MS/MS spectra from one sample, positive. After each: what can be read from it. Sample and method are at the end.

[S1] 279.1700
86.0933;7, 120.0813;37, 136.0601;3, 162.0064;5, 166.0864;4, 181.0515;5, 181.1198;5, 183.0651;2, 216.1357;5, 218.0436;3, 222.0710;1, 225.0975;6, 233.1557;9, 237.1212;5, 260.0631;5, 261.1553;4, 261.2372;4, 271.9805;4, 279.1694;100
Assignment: C15H23N2O3+; most likely C15H22N2O3 as [M+H]+. No structure assigned. It comes off at 2.8 min.

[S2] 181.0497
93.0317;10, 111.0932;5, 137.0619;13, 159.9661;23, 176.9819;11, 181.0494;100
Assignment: Best ion formula, uncertain: C9H9O4+. This scan alone may not settle the call. It comes off at 3.1 min.

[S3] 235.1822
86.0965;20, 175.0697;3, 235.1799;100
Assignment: C14H23N2O+; most likely C14H22N2O as [M+H]+. No structure assigned. This scan alone may not settle the call. Estimated probability 0.75. It comes off at 1.9 min.
Peak formulas, by exact mass: m/z 86.0965 C5H12N+; m/z 235.1799 precursor

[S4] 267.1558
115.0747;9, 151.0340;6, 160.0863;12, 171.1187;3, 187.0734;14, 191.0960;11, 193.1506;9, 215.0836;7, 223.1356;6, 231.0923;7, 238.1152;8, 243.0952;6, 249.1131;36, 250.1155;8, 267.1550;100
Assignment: Best ion formula, uncertain: C13H24NaO4+. This scan alone may not settle the call. It comes off at 3.1 min.

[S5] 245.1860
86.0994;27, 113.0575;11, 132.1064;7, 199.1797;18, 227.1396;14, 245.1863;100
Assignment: Ion formula C12H25N2O3+; adduct and structure open. It comes off at 2.6 min.

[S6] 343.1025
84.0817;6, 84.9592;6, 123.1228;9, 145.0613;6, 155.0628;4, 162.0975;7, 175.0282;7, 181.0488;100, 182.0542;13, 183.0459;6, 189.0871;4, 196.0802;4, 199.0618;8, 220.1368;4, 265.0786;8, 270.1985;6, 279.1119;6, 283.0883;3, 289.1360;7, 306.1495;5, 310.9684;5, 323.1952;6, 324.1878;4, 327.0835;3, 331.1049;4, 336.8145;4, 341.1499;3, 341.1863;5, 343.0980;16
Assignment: C15H19O9+; most likely C15H18O9 as [M+H]+. No structure assigned. This scan alone may not settle the call. Estimated probability 0.77. It comes off at 3.1 min.
Peak formulas, by exact mass: m/z 181.0488 C9H9O4+; m/z 343.0980 precursor

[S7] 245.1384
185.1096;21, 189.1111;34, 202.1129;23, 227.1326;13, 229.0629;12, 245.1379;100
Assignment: Ion formula C12H21O5+; adduct and structure open. This scan alone may not settle the call. It comes off at 3.2 min.

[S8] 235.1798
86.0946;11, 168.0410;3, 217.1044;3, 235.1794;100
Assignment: C14H23N2O+; most likely C14H22N2O as [M+H]+. No structure assigned. It comes off at 2.4 min.

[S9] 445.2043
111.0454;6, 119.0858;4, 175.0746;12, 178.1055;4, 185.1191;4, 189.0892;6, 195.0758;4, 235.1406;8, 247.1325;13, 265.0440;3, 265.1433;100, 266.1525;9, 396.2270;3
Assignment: C21H33O10+; most likely C21H32O10 as [M+H]+. No structure assigned. This scan alone may not settle the call. Estimated probability 0.77. It comes off at 2.7 min.
Peak formulas, by exact mass: m/z 175.0746 C11H11O2+; m/z 247.1325 C15H19O3+; m/z 265.1433 C15H21O4+
Possible structures for C21H32O10 [M+H]+ (probability): dihydrophaseic acid 4-O-glucoside, CC(C=CC1(O)C2(C)COC1(C)CC(OC1OC(CO)C(O)C(O)C1O)C2)=CC(=O)O, p=0.35; something else, p=0.65

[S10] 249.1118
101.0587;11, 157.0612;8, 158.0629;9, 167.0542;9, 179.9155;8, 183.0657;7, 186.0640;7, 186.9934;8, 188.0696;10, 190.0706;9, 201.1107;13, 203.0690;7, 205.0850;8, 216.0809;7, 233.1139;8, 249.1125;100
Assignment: Ion formula C14H17O4+; adduct and structure open. This scan alone may not settle the call. It comes off at 2.9 min.

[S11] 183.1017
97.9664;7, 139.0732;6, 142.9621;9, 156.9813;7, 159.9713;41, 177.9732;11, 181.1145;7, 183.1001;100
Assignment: Likely inorganic or metal-containing ion. Estimated probability 0.80. It comes off at 1.8 min.

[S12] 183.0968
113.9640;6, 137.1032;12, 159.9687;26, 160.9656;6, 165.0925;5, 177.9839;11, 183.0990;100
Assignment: Likely inorganic or metal-containing ion. This scan alone may not settle the call. Estimated probability 0.65. It comes off at 1.8 min.

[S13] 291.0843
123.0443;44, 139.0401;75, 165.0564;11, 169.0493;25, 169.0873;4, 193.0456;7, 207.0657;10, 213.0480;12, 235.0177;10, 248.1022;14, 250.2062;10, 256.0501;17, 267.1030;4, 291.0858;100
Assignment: C15H15O6+; most likely C15H14O6 as [M+H]+. No structure assigned. Class: Flavonoids. Estimated probability 0.85. It comes off at 2.3 min.
Peak formulas, by exact mass: m/z 123.0443 C7H7O2+; m/z 139.0401 C7H7O3+; m/z 169.0493 C8H9O4+; m/z 207.0657 C11H11O4+ (C4H4O2 lost); m/z 291.0858 precursor
Possible structures for C15H14O6 [M+H]+ (probability): epicatechin, Oc1cc(O)c2c(c1)OC(c1ccc(O)c(O)c1)C(O)C2, p=0.29; O=C1C=CC(C2Oc3cc(O)cc(O)c3CC2O)CC1=O, p=0.04; 3`,4,4`,5,7-Pentahydroxyflavan, Oc1cc(O)c2c(c1)OC(c1ccc(O)c(O)c1)CC2O, p=0.03; something else, p=0.64

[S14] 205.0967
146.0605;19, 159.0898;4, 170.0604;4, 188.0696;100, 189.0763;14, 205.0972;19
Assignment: [M+H]+ of C11H12N2O2, probably Tryptophan, NC(Cc1c[nH]c2ccccc12)C(=O)O. Class: Indoles and derivatives. Estimated probability 0.83. It comes off at 1.8 min.
Peak formulas, by exact mass: m/z 146.0605 C9H8NO+ (C2H5NO lost); m/z 188.0696 C11H10NO2+ (NH3 lost); m/z 205.0972 precursor
Possible structures for C11H12N2O2 [M+H]+ (probability): Tryptophan, NC(Cc1c[nH]c2ccccc12)C(=O)O, p=0.83; something else, p=0.17

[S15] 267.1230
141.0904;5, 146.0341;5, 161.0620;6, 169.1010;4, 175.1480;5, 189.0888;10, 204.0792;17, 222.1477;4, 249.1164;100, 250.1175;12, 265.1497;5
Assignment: Best ion formula, uncertain: C14H19O5+. This scan alone may not settle the call. It comes off at 2.9 min.

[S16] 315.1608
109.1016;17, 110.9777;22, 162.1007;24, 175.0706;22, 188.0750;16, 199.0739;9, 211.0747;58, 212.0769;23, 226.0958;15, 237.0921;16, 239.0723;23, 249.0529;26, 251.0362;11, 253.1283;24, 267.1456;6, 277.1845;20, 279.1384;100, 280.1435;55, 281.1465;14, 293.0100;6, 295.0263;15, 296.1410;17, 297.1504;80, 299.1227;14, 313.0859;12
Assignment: C19H23O4+; most likely C19H22O4 as [M+H]+. No structure assigned. This scan alone may not settle the call. Estimated probability 0.76. It comes off at 2.9 min.
Peak formulas, by exact mass: m/z 109.1016 C8H13+; m/z 199.0739 C13H11O2+; m/z 211.0747 C14H11O2+; m/z 237.0921 C16H13O2+ (C3H10O2 lost); m/z 279.1384 C19H19O2+ (2 H2O lost); m/z 280.1435 C19H20O2+•; m/z 296.1410 C19H20O3+•; m/z 297.1504 C19H21O3+ (H2O lost)

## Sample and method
Organism or sample type: Homo sapiens
Instrument: maXis
Preparation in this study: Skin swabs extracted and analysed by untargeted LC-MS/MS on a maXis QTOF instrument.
Material: skin swab
Clinical group: psoriasis
Title: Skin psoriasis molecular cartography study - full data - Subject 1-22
Tags: Skin, Psoriasis
